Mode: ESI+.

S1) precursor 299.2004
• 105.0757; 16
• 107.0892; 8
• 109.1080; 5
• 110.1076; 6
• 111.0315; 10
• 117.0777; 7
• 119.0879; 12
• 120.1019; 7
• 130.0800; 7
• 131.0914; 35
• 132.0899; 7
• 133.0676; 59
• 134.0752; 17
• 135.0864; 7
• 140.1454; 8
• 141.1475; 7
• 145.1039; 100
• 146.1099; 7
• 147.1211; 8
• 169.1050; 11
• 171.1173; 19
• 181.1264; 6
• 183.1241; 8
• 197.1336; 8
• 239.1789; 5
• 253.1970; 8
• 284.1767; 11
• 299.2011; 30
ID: Composition C20H27O2+; not identified further. Much of the strong signal is not assigned to this ion. Retention 308 s.

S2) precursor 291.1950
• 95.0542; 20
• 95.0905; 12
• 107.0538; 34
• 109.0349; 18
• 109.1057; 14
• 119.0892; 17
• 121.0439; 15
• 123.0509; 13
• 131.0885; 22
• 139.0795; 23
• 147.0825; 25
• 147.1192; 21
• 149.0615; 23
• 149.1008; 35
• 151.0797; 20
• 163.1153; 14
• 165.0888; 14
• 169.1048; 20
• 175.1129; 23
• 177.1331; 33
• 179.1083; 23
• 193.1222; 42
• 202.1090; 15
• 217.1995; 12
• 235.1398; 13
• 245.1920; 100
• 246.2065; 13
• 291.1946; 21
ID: Composition C18H27O3+; not identified further. This scan alone may not settle the call. Much of the strong signal is not assigned to this ion. Retention 327 s.

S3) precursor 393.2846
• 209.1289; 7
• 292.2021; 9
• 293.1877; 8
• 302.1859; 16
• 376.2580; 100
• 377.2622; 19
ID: Composition C21H37N4O3+; not identified further. Another ion of the same compound would help confirm this. Retention 313 s.

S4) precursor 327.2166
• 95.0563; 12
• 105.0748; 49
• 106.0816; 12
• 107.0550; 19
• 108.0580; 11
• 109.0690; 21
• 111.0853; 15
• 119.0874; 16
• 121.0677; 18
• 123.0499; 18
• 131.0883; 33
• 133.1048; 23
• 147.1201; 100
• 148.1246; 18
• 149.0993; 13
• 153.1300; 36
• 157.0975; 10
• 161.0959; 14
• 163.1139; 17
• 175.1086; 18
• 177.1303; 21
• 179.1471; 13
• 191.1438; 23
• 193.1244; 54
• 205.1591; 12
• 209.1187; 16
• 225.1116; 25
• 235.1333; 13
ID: Best ion formula, uncertain: C18H31O5+. This scan alone may not settle the call. Much of the strong signal is not assigned to this ion. Retention 320 s.

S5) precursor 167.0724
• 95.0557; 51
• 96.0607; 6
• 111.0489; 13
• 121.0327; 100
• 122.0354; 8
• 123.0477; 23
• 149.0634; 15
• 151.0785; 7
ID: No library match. No confident formula. Precursor loses H2O to 149.0634, C2H6O to 121.0327. Retention 321 s.

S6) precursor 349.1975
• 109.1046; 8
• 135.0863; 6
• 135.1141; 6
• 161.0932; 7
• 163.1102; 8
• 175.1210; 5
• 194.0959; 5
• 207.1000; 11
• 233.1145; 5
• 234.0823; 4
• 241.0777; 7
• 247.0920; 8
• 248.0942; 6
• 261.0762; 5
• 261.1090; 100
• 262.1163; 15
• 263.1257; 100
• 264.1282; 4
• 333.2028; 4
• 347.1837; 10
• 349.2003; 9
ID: Best ion formula, uncertain: C18H30NaO5+. Another ion of the same compound would help confirm this. Retention 320 s.

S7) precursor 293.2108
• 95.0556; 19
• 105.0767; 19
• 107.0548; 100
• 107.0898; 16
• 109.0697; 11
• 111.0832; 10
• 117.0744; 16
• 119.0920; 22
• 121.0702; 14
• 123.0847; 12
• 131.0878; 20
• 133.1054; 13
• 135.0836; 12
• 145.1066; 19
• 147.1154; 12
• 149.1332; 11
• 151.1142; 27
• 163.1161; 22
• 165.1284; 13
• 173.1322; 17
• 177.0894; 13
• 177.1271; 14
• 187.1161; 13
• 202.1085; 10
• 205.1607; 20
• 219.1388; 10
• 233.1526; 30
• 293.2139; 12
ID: Composition C18H29O3+; not identified further. This scan alone may not settle the call. Much of the strong signal is not assigned to this ion. Retention 308 s.

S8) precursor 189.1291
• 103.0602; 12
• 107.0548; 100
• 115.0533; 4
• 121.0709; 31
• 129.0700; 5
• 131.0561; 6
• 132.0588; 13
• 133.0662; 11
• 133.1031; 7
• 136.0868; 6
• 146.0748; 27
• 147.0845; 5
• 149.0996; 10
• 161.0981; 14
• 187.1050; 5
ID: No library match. No confident formula. Precursor loses C2H4 to 161.0981. Fragments with one fitting formula: 129.0700 C10H9+. Retention 315 s.

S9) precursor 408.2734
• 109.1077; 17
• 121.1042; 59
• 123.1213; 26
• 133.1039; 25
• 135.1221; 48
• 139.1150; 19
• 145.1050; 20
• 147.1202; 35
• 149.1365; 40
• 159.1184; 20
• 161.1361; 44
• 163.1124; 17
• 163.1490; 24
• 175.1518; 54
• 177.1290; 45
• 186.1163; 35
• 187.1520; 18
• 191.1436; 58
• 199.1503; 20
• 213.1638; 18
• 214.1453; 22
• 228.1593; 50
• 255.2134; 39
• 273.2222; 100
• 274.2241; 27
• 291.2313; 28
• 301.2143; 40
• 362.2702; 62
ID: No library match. No confident formula. Precursor loses CH2O2 to 362.2702. Fragments with one fitting formula: 163.1490 C12H19+, 159.1184 C12H15+. Retention 304 s.

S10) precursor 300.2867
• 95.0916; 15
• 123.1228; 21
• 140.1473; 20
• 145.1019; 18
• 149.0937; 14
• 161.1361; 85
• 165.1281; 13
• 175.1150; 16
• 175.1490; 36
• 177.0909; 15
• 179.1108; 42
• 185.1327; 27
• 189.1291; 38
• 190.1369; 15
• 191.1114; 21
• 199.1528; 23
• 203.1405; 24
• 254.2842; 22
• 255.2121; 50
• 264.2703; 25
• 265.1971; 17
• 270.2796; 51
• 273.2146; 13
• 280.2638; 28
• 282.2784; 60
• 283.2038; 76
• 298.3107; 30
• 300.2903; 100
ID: Composition C18H38NO2+; not identified further. This scan alone may not settle the call. Much of the strong signal is not assigned to this ion. Retention 331 s.

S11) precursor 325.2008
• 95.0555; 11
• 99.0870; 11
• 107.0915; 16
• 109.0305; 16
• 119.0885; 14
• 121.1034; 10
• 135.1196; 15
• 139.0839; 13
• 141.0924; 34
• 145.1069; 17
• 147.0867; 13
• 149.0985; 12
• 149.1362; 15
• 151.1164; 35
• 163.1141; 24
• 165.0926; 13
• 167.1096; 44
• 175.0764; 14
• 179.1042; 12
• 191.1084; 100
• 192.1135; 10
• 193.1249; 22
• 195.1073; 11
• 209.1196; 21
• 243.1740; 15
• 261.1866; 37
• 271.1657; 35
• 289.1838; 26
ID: Best ion formula, uncertain: C18H29O5+. The call may need more than this one scan. Much of the strong signal is not assigned to this ion. Retention 300 s.

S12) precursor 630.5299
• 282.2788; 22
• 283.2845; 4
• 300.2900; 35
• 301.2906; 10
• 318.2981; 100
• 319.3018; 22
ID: Best ion formula, uncertain: C36H72NO7+. Retention 332 s.

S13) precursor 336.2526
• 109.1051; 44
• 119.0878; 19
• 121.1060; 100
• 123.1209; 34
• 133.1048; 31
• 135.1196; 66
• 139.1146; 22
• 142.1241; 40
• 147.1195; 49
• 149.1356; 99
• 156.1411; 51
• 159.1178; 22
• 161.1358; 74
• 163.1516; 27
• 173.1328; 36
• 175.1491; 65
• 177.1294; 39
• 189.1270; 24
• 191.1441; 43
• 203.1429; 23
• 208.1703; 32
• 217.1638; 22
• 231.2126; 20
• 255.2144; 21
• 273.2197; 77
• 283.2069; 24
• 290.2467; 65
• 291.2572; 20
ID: Best ion formula, uncertain: C20H34NO3+. Another ion of the same compound would help confirm this. Much of the strong signal is not assigned to this ion. Retention 298 s.

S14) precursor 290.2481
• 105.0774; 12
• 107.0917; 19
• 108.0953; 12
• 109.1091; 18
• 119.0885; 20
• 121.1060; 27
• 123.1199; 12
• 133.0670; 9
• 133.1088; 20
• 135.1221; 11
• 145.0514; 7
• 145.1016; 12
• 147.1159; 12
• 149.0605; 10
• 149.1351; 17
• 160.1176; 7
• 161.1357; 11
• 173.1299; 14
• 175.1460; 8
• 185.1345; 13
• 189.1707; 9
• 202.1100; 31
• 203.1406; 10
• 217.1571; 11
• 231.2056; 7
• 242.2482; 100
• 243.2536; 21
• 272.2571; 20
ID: Best ion formula, uncertain: C19H32NO+. Much of the strong signal is not assigned to this ion. Retention 299 s.

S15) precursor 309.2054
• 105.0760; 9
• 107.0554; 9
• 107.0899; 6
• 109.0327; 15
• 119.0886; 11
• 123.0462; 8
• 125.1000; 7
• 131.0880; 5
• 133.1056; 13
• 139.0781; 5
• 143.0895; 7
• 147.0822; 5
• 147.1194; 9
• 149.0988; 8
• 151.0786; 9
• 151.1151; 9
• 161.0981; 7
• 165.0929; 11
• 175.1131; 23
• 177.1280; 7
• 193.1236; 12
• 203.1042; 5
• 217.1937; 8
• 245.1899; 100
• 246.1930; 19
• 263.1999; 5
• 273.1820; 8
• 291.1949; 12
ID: Composition C18H29O4+; not identified further. This scan alone may not settle the call. Confidence 0.95. Retention 327 s.
Peaks:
147.0822 C10H11O+
165.0929 C10H13O2+
175.1131 C12H15O+
177.1280 C12H17O+
193.1236 C12H17O2+
245.1899 C17H25O+
Possible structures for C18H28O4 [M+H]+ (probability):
CC(C)CC1C(=O)OC2OC3(C)CCC4C(C)CCC1C24O3, p=0.17
CCCCC1C(=O)OC2OC3(C)CCC4C(C)CCC1C24O3, p=0.14
16-B1-PhytoP (LMFA02030004), CCC(O)C=CC1=C(CCCCCCCC(=O)O)C(=O)CC1, p=0.04
none of these, p=0.65

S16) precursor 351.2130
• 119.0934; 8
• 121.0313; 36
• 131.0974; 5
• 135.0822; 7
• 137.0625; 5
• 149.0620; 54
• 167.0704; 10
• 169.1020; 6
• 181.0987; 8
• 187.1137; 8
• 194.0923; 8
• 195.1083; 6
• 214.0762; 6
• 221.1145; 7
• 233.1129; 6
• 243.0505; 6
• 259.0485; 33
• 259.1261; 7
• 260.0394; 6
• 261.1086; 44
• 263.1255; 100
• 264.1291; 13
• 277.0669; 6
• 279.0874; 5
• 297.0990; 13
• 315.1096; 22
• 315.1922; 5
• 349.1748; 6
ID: Best ion formula, uncertain: C18H32NaO5+. This scan alone may not settle the call. Much of the strong signal is not assigned to this ion. Retention 322 s.

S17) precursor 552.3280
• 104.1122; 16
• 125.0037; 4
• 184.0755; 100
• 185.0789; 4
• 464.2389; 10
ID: A weak lead: PC 18:1;O, C26H50NO9P, [M+H]+. This scan alone may not settle the call. Confidence 0.54. Retention 301 s.

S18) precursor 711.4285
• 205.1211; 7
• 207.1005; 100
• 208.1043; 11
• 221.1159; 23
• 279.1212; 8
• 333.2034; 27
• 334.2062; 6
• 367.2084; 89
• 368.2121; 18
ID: Best ion formula, uncertain: C36H64NaO12+. Confidence 0.63. Retention 317 s.
Peaks:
205.1211 C11H18NaO2+
207.1005 C10H16NaO3+
221.1159 C11H18NaO3+
279.1212 C13H20NaO5+
333.2034 C18H30NaO4+
367.2084 C27H27O+

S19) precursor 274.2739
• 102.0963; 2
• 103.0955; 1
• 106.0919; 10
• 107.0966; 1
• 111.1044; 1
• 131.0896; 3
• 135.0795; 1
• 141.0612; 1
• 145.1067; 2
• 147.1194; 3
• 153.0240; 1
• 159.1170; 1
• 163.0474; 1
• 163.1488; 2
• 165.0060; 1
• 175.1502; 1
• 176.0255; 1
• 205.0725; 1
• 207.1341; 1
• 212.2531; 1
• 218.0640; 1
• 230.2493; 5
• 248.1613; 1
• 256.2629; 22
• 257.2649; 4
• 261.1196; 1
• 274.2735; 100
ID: C16H36NO2+; most likely C16H35NO2 as [M+H]+. No structure assigned. Retention 295 s.

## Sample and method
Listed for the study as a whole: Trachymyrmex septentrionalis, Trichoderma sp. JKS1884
Acquired on: maXis
Run details: extract: dichloromethane:methanol 2:1; time: day 0; treatment: Trichoderma sp. JKS1884; material: fungus garden
Data set: Trachymyrmex septentrionalis fungus garden - time-course colonization with JKS1884
